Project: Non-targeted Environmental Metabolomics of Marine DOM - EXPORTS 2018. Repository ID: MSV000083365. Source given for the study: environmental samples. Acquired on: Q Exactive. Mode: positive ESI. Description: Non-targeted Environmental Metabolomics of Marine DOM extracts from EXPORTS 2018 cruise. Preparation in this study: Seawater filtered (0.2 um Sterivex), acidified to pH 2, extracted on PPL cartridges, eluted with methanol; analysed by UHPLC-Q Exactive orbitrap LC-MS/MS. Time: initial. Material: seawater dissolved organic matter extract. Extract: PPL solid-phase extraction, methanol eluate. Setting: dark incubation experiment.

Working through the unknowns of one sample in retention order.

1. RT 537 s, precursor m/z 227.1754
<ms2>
  <pt mz="83.0857" intensity="38"/>
  <pt mz="85.0284" intensity="13"/>
  <pt mz="90.9767" intensity="340"/>
  <pt mz="100.1121" intensity="999" ion="C6H14N+ loss of C6H9NO2"/>
  <pt mz="107.0856" intensity="17"/>
  <pt mz="109.0647" intensity="31"/>
  <pt mz="111.0440" intensity="14"/>
  <pt mz="117.1387" intensity="14"/>
  <pt mz="121.1011" intensity="31"/>
  <pt mz="123.0806" intensity="53"/>
  <pt mz="135.0804" intensity="14"/>
  <pt mz="139.0863" intensity="18"/>
  <pt mz="149.0959" intensity="20"/>
  <pt mz="158.9643" intensity="26"/>
  <pt mz="167.1070" intensity="17"/>
  <pt mz="169.0862" intensity="26"/>
  <pt mz="209.1652" intensity="320" ion="C12H21N2O+ loss of H2O"/>
  <pt mz="227.1757" intensity="452" ion="precursor"/>
</ms2>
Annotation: C12H23N2O2+; most likely C12H22N2O2 as [M+H]+. No structure assigned.
Candidates for C12H22N2O2 [M+H]+, with the chance of each: 1,8-diazacyclotetradecane-2,7-dione, O=C1CCCCC(=O)NCCCCCCN1: 0.48; other: 0.52

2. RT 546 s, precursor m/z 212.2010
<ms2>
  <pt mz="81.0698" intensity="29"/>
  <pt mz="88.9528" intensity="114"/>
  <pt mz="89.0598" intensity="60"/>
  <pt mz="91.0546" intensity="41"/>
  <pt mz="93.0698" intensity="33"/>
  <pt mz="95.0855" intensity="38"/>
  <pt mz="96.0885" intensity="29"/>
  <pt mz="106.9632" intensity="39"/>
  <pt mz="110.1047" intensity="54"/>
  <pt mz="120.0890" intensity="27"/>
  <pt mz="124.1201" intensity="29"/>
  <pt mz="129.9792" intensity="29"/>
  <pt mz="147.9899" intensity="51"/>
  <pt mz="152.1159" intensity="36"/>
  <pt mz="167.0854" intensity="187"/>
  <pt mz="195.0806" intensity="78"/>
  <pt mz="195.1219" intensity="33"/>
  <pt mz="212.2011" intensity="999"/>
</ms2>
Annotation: Ion formula probably C13H26NO+.

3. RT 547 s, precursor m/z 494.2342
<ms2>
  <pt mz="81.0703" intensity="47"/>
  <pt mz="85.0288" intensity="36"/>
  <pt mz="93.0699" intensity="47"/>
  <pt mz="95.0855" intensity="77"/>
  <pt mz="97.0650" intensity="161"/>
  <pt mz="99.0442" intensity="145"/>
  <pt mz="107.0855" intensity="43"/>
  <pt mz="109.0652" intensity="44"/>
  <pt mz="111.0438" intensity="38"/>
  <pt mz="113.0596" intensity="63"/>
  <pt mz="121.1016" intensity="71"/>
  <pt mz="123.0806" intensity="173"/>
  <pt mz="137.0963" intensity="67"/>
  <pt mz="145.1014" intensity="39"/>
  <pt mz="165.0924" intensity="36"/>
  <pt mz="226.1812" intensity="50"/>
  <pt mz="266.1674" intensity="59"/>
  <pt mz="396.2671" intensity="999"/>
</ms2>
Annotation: Small ions: 137.0963 C9H13O+, 121.1016 C9H13+, 113.0596 C6H9O2+, 99.0442 C5H7O2+, 97.0650 C6H9O+, 95.0855 C7H11+.

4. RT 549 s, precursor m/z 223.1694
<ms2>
  <pt mz="93.0700" intensity="260" ion="C7H9+ loss of C7H14O2"/>
  <pt mz="95.0855" intensity="292" ion="C7H11+ loss of C7H12O2"/>
  <pt mz="97.0648" intensity="299" ion="C6H9O+ loss of C8H14O"/>
  <pt mz="107.0856" intensity="354" ion="C8H11+ loss of C6H12O2"/>
  <pt mz="109.1013" intensity="192" ion="C8H13+ loss of C6H10O2"/>
  <pt mz="119.0856" intensity="282" ion="C9H11+ loss of C5H12O2"/>
  <pt mz="121.1010" intensity="492" ion="C9H13+ loss of C5H10O2"/>
  <pt mz="123.0806" intensity="421"/>
  <pt mz="135.1169" intensity="200" ion="C10H15+ loss of C4H8O2"/>
  <pt mz="145.1011" intensity="252" ion="C11H13+ loss of C3H10O2"/>
  <pt mz="147.1171" intensity="497" ion="C11H15+ loss of C3H8O2"/>
  <pt mz="149.0235" intensity="999"/>
  <pt mz="163.1116" intensity="358" ion="C11H15O+ loss of C3H8O"/>
  <pt mz="176.9806" intensity="222"/>
  <pt mz="187.1483" intensity="434" ion="C14H19+ loss of 2 H2O"/>
  <pt mz="199.9966" intensity="196"/>
  <pt mz="205.1584" intensity="235" ion="C14H21O+ loss of H2O"/>
  <pt mz="223.1691" intensity="739" ion="precursor"/>
</ms2>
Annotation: Composition C14H23O2+; not identified further.

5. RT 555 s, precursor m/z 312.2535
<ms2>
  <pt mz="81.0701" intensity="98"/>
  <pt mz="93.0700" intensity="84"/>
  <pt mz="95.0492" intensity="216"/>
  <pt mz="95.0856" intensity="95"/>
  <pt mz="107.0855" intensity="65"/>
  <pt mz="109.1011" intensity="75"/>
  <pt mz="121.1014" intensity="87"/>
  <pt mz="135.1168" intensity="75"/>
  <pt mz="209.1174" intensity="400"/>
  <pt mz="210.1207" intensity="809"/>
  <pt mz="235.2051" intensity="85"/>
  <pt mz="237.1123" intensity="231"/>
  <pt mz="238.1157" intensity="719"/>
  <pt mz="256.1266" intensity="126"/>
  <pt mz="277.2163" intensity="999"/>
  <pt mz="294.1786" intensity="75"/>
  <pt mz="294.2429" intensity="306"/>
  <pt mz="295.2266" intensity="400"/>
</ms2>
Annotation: Composition C18H34NO3+; not identified further. Much of the strong signal is not assigned to this ion.

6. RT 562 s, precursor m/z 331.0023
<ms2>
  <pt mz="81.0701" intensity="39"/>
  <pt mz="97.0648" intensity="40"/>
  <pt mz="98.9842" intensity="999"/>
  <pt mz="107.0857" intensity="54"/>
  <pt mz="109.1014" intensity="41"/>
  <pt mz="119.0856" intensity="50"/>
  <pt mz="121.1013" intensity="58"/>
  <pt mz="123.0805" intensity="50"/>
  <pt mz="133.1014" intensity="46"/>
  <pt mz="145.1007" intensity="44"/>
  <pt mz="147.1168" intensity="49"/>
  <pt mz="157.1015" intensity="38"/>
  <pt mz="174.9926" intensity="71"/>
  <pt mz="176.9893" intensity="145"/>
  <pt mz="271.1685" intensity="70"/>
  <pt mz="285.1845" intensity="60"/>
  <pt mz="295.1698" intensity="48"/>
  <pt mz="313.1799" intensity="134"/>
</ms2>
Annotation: Small ions: 121.1013 C9H13+, 107.0857 C8H11+.

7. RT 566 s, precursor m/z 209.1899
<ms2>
  <pt mz="81.0701" intensity="260" ion="C6H9+ loss of C8H16O"/>
  <pt mz="83.0857" intensity="287" ion="C6H11+ loss of C8H14O"/>
  <pt mz="84.9598" intensity="134"/>
  <pt mz="93.0700" intensity="187" ion="C7H9+ loss of C7H16O"/>
  <pt mz="95.0856" intensity="453" ion="C7H11+ loss of C7H14O"/>
  <pt mz="107.0856" intensity="442" ion="C8H11+ loss of C6H14O"/>
  <pt mz="109.1012" intensity="401" ion="C8H13+ loss of C6H12O"/>
  <pt mz="121.1012" intensity="273" ion="C9H13+ loss of C5H12O"/>
  <pt mz="125.0961" intensity="369" ion="C8H13O+ loss of C6H12"/>
  <pt mz="131.0854" intensity="128"/>
  <pt mz="133.1011" intensity="215"/>
  <pt mz="135.1168" intensity="367" ion="C10H15+ loss of C4H10O"/>
  <pt mz="151.1118" intensity="529" ion="C10H15O+ loss of C4H10"/>
  <pt mz="153.1274" intensity="671" ion="C10H17O+ loss of C4H8"/>
  <pt mz="163.1481" intensity="398" ion="C12H19+ loss of C2H6O"/>
  <pt mz="173.1326" intensity="325"/>
  <pt mz="191.1430" intensity="999"/>
  <pt mz="209.1898" intensity="833" ion="precursor"/>
</ms2>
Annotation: Composition C14H25O+; not identified further.

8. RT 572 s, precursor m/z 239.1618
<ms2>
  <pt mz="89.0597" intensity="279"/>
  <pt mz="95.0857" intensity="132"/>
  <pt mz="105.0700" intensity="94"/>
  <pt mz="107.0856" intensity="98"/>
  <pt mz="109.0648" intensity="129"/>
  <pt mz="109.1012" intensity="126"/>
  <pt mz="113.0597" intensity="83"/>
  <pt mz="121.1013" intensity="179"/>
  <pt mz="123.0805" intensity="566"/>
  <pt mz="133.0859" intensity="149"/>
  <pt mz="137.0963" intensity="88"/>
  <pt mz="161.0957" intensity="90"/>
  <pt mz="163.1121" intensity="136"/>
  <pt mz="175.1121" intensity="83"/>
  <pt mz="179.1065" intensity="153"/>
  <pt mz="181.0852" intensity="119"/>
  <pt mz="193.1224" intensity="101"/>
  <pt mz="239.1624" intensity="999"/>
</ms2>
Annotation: Small ions: 163.1121 C11H15O+, 133.0859 C6H13O3+, 89.0597 C4H9O2+. Commonly read as 133.0859 (polyethylene glycol unit), 89.0597 (polyethylene glycol unit), though other structures fit. Ranked ion formulas (unconfirmed): C12H24NaO3+ (73% of fragment height).

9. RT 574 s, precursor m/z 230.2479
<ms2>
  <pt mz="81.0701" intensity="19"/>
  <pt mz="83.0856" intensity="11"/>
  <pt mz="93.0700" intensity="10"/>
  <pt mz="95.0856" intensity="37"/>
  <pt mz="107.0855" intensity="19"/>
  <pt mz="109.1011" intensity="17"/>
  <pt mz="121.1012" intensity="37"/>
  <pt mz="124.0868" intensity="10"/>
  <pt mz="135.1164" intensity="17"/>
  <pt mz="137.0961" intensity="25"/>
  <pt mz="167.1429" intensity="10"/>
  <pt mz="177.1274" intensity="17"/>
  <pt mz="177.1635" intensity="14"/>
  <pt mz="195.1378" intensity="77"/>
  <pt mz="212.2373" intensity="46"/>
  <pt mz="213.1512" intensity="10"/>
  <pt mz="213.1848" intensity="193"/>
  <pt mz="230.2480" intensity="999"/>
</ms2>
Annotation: Ion formula probably C14H32NO+.

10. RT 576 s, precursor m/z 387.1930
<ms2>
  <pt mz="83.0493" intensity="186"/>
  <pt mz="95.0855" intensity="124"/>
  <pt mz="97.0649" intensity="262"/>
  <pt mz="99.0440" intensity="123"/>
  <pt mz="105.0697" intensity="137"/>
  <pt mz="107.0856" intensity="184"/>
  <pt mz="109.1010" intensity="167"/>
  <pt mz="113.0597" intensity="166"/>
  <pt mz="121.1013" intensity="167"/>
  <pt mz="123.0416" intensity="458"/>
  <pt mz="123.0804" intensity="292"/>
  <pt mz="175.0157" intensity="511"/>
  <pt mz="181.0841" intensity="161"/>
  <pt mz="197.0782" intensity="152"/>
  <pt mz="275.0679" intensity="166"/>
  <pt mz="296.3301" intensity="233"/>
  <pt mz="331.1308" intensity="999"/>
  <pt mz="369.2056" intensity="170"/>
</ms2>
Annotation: Precursor loses C4H8 to 331.1308. Small ions: 121.1013 C9H13+, 113.0597 C6H9O2+, 109.1010 C8H13+, 107.0856 C8H11+, 105.0697 C8H9+, 99.0440 C5H7O2+, 97.0649 C6H9O+, 95.0855 C7H11+, 83.0493 C5H7O+. Ranked ion formulas (unconfirmed): C24H28NaO3+ (83% of fragment height).

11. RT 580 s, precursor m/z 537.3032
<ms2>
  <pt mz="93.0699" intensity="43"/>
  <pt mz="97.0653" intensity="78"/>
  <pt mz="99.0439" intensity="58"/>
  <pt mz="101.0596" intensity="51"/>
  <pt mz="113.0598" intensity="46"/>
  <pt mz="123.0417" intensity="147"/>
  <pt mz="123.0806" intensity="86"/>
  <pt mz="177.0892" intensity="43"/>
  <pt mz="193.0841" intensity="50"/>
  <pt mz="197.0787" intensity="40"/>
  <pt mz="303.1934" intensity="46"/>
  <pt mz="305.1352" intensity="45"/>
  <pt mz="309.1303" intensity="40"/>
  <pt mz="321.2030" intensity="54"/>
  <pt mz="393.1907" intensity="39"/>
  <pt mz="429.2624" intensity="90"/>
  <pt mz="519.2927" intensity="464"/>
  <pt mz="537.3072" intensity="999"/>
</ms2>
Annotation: Precursor loses H2O to 519.2927. Small ions: 113.0598 C6H9O2+, 101.0596 C5H9O2+, 99.0439 C5H7O2+, 97.0653 C6H9O+, 93.0699 C7H9+. Ranked ion formulas (unconfirmed): C27H46NaO9+ (96% of fragment height).

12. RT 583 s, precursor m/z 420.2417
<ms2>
  <pt mz="93.0699" intensity="106" ion="C7H9+"/>
  <pt mz="95.0492" intensity="47" ion="C6H7O+"/>
  <pt mz="95.0856" intensity="37"/>
  <pt mz="97.0648" intensity="72" ion="C6H9O+"/>
  <pt mz="99.0442" intensity="65" ion="C5H7O2+"/>
  <pt mz="107.0855" intensity="53" ion="C8H11+"/>
  <pt mz="108.9955" intensity="191" ion="C2H5O3S+"/>
  <pt mz="121.0648" intensity="850" ion="C8H9O+"/>
  <pt mz="121.1013" intensity="47" ion="C9H13+"/>
  <pt mz="123.0805" intensity="49"/>
  <pt mz="127.0060" intensity="40" ion="C2H7O4S+"/>
  <pt mz="135.1169" intensity="142" ion="C10H15+"/>
  <pt mz="153.0217" intensity="683" ion="C4H9O4S+ from *CCOCCS(=O)(=O)O"/>
  <pt mz="165.0912" intensity="152" ion="C10H13O2+"/>
  <pt mz="171.0323" intensity="130" ion="C4H11O5S+ from *OCCOCCS(=O)(=O)O"/>
  <pt mz="191.1795" intensity="75" ion="C14H23+ from *c1ccc(C(C)(C)CC(C)(C)C)cc1"/>
  <pt mz="197.0479" intensity="194" ion="C6H13O5S+ from *CCOCCOCCS(=O)(=O)O"/>
  <pt mz="291.0898" intensity="999" ion="C12H19O6S+ from *c1ccc(OCCOCCOCCS(=O)(=O)O)cc1"/>
</ms2>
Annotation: [M+NH4]+ of C20H34O6S, probably entsufon, CC(C)(C)CC(C)(C)c1ccc(OCCOCCOCCS(=O)(=O)O)cc1. Class: Benzene and substituted derivatives.
Candidates for C20H34O6S [M+NH4]+, with the chance of each: entsufon, CC(C)(C)CC(C)(C)c1ccc(OCCOCCOCCS(=O)(=O)O)cc1: 0.79; other: 0.21

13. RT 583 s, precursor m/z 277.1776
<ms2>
  <pt mz="95.0854" intensity="56" ion="C7H11+ loss of C8H15NaO3"/>
  <pt mz="107.0856" intensity="67" ion="C8H11+ loss of C7H15NaO3"/>
  <pt mz="109.1012" intensity="66" ion="C8H13+ loss of C7H13NaO3"/>
  <pt mz="119.0856" intensity="35" ion="C9H11+ loss of C6H15NaO3"/>
  <pt mz="121.1011" intensity="52" ion="C9H13+ loss of C6H13NaO3"/>
  <pt mz="123.0433" intensity="40" ion="C7H7O2+ loss of C8H19NaO"/>
  <pt mz="123.0805" intensity="76"/>
  <pt mz="133.1013" intensity="52" ion="C10H13+ loss of C5H13NaO3"/>
  <pt mz="137.0962" intensity="35" ion="C9H13O+ loss of C6H13NaO2"/>
  <pt mz="157.1012" intensity="45" ion="C12H13+ loss of C3H13NaO3"/>
  <pt mz="159.1171" intensity="50" ion="C12H15+ loss of C3H11NaO3"/>
  <pt mz="173.1325" intensity="53" ion="C13H17+ loss of C2H9NaO3"/>
  <pt mz="175.1120" intensity="37" ion="C12H15O+ loss of C3H11NaO2"/>
  <pt mz="199.1482" intensity="34" ion="C15H19+ loss of H7NaO3"/>
  <pt mz="231.1749" intensity="32"/>
  <pt mz="245.1175" intensity="48"/>
  <pt mz="259.1687" intensity="45"/>
  <pt mz="277.1777" intensity="999" ion="precursor"/>
</ms2>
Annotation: C15H26NaO3+; most likely C15H26O3 as [M+Na]+. No structure assigned.

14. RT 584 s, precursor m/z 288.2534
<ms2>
  <pt mz="81.0699" intensity="72" ion="C6H9+"/>
  <pt mz="88.0758" intensity="480" ion="C4H10NO+"/>
  <pt mz="93.0700" intensity="69" ion="C7H9+ loss of C9H25NO3"/>
  <pt mz="95.0855" intensity="111" ion="C7H11+ loss of C9H23NO3"/>
  <pt mz="97.0647" intensity="95" ion="C6H9O+ loss of C10H25NO2"/>
  <pt mz="99.0442" intensity="121" ion="C5H7O2+ loss of C11H27NO"/>
  <pt mz="106.0863" intensity="999" ion="C4H12NO2+ loss of C12H22O"/>
  <pt mz="109.1012" intensity="75" ion="C8H13+ loss of C8H21NO3"/>
  <pt mz="111.0806" intensity="107" ion="C7H11O+ loss of C9H23NO2"/>
  <pt mz="113.0595" intensity="124" ion="C6H9O2+ loss of C10H25NO"/>
  <pt mz="123.0803" intensity="134"/>
  <pt mz="123.1167" intensity="61" ion="C9H15+ loss of C7H19NO3"/>
  <pt mz="151.1120" intensity="62" ion="C10H15O+ loss of C6H19NO2"/>
  <pt mz="179.1432" intensity="162"/>
  <pt mz="227.2005" intensity="198" ion="C14H27O2+ loss of C2H7NO"/>
  <pt mz="253.1799" intensity="154"/>
  <pt mz="270.2787" intensity="102"/>
  <pt mz="288.2540" intensity="149" ion="precursor"/>
</ms2>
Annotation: [M+H]+ of C16H33NO3; a weak lead is Lauryl diethanolamide, CCCCCCCCCCCC(=O)N(CCO)CCO or something close to it.
Candidates for C16H33NO3 [M+H]+, with the chance of each: Lauryl diethanolamide, CCCCCCCCCCCC(=O)N(CCO)CCO: 0.59; other: 0.41

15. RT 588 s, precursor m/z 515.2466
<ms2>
  <pt mz="121.0629" intensity="134" ion="C6H10NaO+"/>
  <pt mz="123.0417" intensity="999" ion="C5H8NaO2+"/>
  <pt mz="123.0802" intensity="104"/>
  <pt mz="137.0575" intensity="564" ion="C6H10NaO2+"/>
  <pt mz="165.0522" intensity="108" ion="C7H10NaO3+"/>
  <pt mz="177.0886" intensity="135" ion="C9H14NaO2+"/>
  <pt mz="179.0683" intensity="164" ion="C8H12NaO3+"/>
  <pt mz="181.0840" intensity="246" ion="C8H14NaO3+"/>
  <pt mz="193.0834" intensity="150" ion="C9H14NaO3+"/>
  <pt mz="195.0994" intensity="96" ion="C9H16NaO3+"/>
  <pt mz="197.0785" intensity="168" ion="C8H14NaO4+"/>
  <pt mz="211.0939" intensity="109" ion="C9H16NaO4+"/>
  <pt mz="237.1100" intensity="260" ion="C11H18NaO4+"/>
  <pt mz="251.1251" intensity="128" ion="C12H20NaO4+"/>
  <pt mz="311.1474" intensity="101" ion="C14H24NaO6+"/>
  <pt mz="325.1627" intensity="107" ion="C15H26NaO6+ loss of C8H14O5"/>
  <pt mz="385.1837" intensity="108" ion="C17H30NaO8+ loss of C6H10O3"/>
  <pt mz="515.2481" intensity="415" ion="precursor"/>
</ms2>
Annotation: C23H40NaO11+; most likely C23H40O11 as [M+Na]+. No structure assigned.

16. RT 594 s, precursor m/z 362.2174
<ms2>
  <pt mz="81.0700" intensity="148" ion="C6H9+"/>
  <pt mz="83.0856" intensity="146" ion="C6H11+"/>
  <pt mz="85.0648" intensity="218" ion="C5H9O+"/>
  <pt mz="90.9766" intensity="159"/>
  <pt mz="93.0698" intensity="172" ion="C7H9+"/>
  <pt mz="95.0492" intensity="165" ion="C6H7O+"/>
  <pt mz="95.0855" intensity="276" ion="C7H11+"/>
  <pt mz="97.0649" intensity="825" ion="C6H9O+"/>
  <pt mz="99.0441" intensity="999" ion="C5H7O2+"/>
  <pt mz="101.0598" intensity="430" ion="C5H9O2+"/>
  <pt mz="107.0853" intensity="152" ion="C8H11+"/>
  <pt mz="109.0647" intensity="151" ion="C7H9O+"/>
  <pt mz="109.1013" intensity="138" ion="C8H13+"/>
  <pt mz="111.0806" intensity="371" ion="C7H11O+"/>
  <pt mz="113.0598" intensity="626" ion="C6H9O2+"/>
  <pt mz="115.0753" intensity="234" ion="C6H11O2+"/>
  <pt mz="123.0806" intensity="326"/>
  <pt mz="157.0862" intensity="229" ion="C8H13O3+"/>
</ms2>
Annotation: C17H32NO7+; most likely C17H28O7 as [M+NH4]+. No structure assigned.

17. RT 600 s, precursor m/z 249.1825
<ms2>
  <pt mz="93.0700" intensity="33" ion="C7H9+ loss of C7H17NaO2"/>
  <pt mz="95.0856" intensity="36" ion="C7H11+ loss of C7H15NaO2"/>
  <pt mz="107.0855" intensity="40" ion="C8H11+ loss of C6H15NaO2"/>
  <pt mz="109.1012" intensity="99" ion="C8H13+ loss of C6H13NaO2"/>
  <pt mz="119.0856" intensity="40" ion="C9H11+ loss of C5H15NaO2"/>
  <pt mz="121.1013" intensity="45" ion="C9H13+ loss of C5H13NaO2"/>
  <pt mz="123.0803" intensity="41"/>
  <pt mz="133.1015" intensity="59" ion="C10H13+ loss of C4H13NaO2"/>
  <pt mz="137.0963" intensity="32" ion="C9H13O+ loss of C5H13NaO"/>
  <pt mz="145.1013" intensity="37"/>
  <pt mz="147.1169" intensity="49" ion="C11H15+ loss of C3H11NaO2"/>
  <pt mz="161.1328" intensity="31" ion="C12H17+ loss of C2H9NaO2"/>
  <pt mz="175.1123" intensity="37"/>
  <pt mz="189.1274" intensity="47"/>
  <pt mz="191.0675" intensity="49"/>
  <pt mz="217.1227" intensity="47"/>
  <pt mz="231.1380" intensity="32"/>
  <pt mz="249.1830" intensity="999" ion="precursor"/>
</ms2>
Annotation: Ion formula probably C14H26NaO2+.

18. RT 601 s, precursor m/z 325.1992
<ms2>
  <pt mz="95.0857" intensity="57" ion="C7H11+"/>
  <pt mz="109.1013" intensity="67" ion="C8H13+"/>
  <pt mz="111.1169" intensity="211" ion="C8H15+"/>
  <pt mz="121.1012" intensity="76" ion="C9H13+"/>
  <pt mz="123.0417" intensity="95" ion="C5H8NaO2+"/>
  <pt mz="123.0804" intensity="65"/>
  <pt mz="127.0366" intensity="368" ion="C4H8NaO3+ loss of C12H22O2"/>
  <pt mz="221.1515" intensity="86" ion="C12H22NaO2+ loss of C4H8O3"/>
  <pt mz="229.1588" intensity="51" ion="C16H21O+ loss of H9NaO4"/>
  <pt mz="237.1099" intensity="118" ion="C11H18NaO4+ loss of C5H12O"/>
  <pt mz="261.2220" intensity="54"/>
  <pt mz="267.1199" intensity="68" ion="C12H20NaO5+ loss of C4H10"/>
  <pt mz="275.1640" intensity="58"/>
  <pt mz="279.1965" intensity="77"/>
  <pt mz="279.2324" intensity="56"/>
  <pt mz="289.2171" intensity="90"/>
  <pt mz="307.2275" intensity="51"/>
  <pt mz="325.1996" intensity="999" ion="precursor"/>
</ms2>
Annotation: C16H30NaO5+; most likely C16H30O5 as [M+Na]+. No structure assigned. A better scan would help confirm this.

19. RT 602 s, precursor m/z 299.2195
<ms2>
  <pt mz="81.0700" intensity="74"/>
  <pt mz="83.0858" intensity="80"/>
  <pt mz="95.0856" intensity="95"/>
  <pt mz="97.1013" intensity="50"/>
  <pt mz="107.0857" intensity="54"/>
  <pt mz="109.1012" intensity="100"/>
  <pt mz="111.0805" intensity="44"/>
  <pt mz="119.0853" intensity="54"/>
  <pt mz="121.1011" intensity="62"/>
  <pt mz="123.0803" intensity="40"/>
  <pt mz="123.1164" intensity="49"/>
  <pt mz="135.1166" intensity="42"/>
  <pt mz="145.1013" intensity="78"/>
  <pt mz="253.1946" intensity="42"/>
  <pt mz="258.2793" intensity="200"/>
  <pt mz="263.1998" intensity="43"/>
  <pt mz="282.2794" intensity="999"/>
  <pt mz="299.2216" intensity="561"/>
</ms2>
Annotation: Small ions: 95.0856 C7H11+, 83.0858 C6H11+, 81.0700 C6H9+.

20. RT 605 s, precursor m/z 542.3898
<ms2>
  <pt mz="83.0858" intensity="65" ion="C6H11+"/>
  <pt mz="89.0595" intensity="100" ion="C4H9O2+"/>
  <pt mz="95.0854" intensity="89" ion="C7H11+"/>
  <pt mz="97.0648" intensity="96" ion="C6H9O+"/>
  <pt mz="99.0442" intensity="161" ion="C5H7O2+"/>
  <pt mz="101.0598" intensity="68" ion="C5H9O2+"/>
  <pt mz="109.0652" intensity="75" ion="C7H9O+"/>
  <pt mz="123.0417" intensity="193"/>
  <pt mz="123.0805" intensity="80"/>
  <pt mz="147.1169" intensity="66" ion="C11H15+"/>
  <pt mz="151.0753" intensity="60" ion="C9H11O2+"/>
  <pt mz="179.0721" intensity="55"/>
  <pt mz="181.0841" intensity="67"/>
  <pt mz="197.0316" intensity="55"/>
  <pt mz="199.1691" intensity="999" ion="C12H23O2+"/>
  <pt mz="237.1115" intensity="59" ion="C13H17O4+"/>
  <pt mz="370.0023" intensity="62"/>
  <pt mz="385.1397" intensity="56"/>
</ms2>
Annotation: Tentatively CCCCCCCCCC(=O)OCCOCCOCCOCCOCCOCCOCCOCCO (C26H52O10, [M+NH4]+). Class: Fatty Acyls.
Candidates for C26H52O10 [M+NH4]+, with the chance of each: CCCCCCCCCC(=O)OCCOCCOCCOCCOCCOCCOCCOCCO: 0.69; other: 0.31

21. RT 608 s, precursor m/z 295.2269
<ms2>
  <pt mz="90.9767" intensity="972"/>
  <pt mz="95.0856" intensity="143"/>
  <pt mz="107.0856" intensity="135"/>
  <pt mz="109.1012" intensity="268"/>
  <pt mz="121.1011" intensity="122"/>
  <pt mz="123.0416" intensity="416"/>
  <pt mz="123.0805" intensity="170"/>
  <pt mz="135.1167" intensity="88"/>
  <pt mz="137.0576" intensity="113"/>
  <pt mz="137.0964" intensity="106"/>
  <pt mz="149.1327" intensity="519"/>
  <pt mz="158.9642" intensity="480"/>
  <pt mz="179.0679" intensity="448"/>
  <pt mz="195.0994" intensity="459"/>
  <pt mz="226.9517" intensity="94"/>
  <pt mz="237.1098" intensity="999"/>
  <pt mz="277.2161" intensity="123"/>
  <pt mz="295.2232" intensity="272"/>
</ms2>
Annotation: Ion formula probably C18H31O3+. Much of the strong signal is not assigned to this ion.

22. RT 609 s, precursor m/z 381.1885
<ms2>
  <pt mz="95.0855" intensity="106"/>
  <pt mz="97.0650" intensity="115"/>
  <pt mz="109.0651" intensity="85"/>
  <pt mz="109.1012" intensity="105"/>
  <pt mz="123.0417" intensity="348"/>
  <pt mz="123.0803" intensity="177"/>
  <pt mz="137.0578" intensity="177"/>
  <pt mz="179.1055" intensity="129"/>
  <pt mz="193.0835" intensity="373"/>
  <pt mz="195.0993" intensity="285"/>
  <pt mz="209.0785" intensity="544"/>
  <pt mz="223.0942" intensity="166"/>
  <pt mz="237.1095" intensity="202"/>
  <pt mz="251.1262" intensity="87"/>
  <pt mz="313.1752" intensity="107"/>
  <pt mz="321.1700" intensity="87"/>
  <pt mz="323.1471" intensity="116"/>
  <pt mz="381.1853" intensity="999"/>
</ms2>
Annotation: Small ions: 109.1012 C8H13+, 109.0651 C7H9O+, 97.0650 C6H9O+, 95.0855 C7H11+. Ranked ion formulas (unconfirmed): C18H30NaO7+ (88% of fragment height).

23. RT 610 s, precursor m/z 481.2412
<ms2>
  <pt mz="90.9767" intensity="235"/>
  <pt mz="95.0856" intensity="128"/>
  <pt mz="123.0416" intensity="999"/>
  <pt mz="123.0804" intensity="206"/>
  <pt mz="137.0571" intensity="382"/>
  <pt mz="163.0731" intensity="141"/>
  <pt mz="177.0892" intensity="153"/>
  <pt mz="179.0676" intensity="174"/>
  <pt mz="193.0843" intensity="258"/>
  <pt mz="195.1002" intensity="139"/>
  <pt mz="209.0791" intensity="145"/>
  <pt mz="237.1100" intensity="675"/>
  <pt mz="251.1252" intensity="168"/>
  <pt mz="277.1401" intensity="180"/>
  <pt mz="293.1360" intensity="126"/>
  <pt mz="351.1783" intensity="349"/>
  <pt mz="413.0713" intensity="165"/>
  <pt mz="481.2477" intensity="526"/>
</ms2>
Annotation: Small ions: 95.0856 C7H11+.

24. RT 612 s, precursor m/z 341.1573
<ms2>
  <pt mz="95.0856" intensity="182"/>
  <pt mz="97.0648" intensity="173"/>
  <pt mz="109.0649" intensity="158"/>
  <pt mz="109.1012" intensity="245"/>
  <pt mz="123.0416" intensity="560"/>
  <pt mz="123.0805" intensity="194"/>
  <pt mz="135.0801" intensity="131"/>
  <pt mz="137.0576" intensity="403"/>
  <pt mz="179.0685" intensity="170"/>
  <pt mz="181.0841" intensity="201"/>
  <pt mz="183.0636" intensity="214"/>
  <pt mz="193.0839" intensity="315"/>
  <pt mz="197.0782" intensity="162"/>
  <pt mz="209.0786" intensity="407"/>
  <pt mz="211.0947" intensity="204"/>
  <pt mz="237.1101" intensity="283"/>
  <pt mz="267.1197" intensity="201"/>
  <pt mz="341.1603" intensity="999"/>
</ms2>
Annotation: Small ions: 135.0801 C9H11O+, 109.1012 C8H13+, 109.0649 C7H9O+, 97.0648 C6H9O+, 95.0856 C7H11+.

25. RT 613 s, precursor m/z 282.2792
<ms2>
  <pt mz="81.0700" intensity="346" ion="C6H9+"/>
  <pt mz="83.0857" intensity="471" ion="C6H11+ loss of C12H25NO"/>
  <pt mz="93.0698" intensity="136" ion="C7H9+ loss of C11H27NO"/>
  <pt mz="95.0854" intensity="308" ion="C7H11+ loss of C11H25NO"/>
  <pt mz="97.0648" intensity="148" ion="C6H9O+ loss of C12H27N"/>
  <pt mz="97.1012" intensity="519" ion="C7H13+ loss of C11H23NO"/>
  <pt mz="100.0757" intensity="176" ion="C5H10NO+ loss of C13H26"/>
  <pt mz="107.0856" intensity="156" ion="C8H11+ loss of C10H25NO"/>
  <pt mz="109.1013" intensity="275" ion="C8H13+ loss of C10H23NO"/>
  <pt mz="111.1168" intensity="260" ion="C8H15+ loss of C10H21NO"/>
  <pt mz="114.0914" intensity="186" ion="C6H12NO+ loss of C12H24"/>
  <pt mz="121.1012" intensity="202" ion="C9H13+ loss of C9H23NO"/>
  <pt mz="128.1071" intensity="150" ion="C7H14NO+ loss of C11H22"/>
  <pt mz="135.1168" intensity="309" ion="C10H15+ loss of C8H21NO"/>
  <pt mz="149.1329" intensity="261" ion="C11H17+ loss of C7H19NO"/>
  <pt mz="247.2423" intensity="347" ion="C18H31+ loss of H2O + NH3"/>
  <pt mz="265.2529" intensity="320" ion="C18H33O+ loss of NH3"/>
  <pt mz="282.2787" intensity="999" ion="precursor"/>
</ms2>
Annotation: A weak lead: FA 18:1 amide, C18H35NO, [M+H]+.
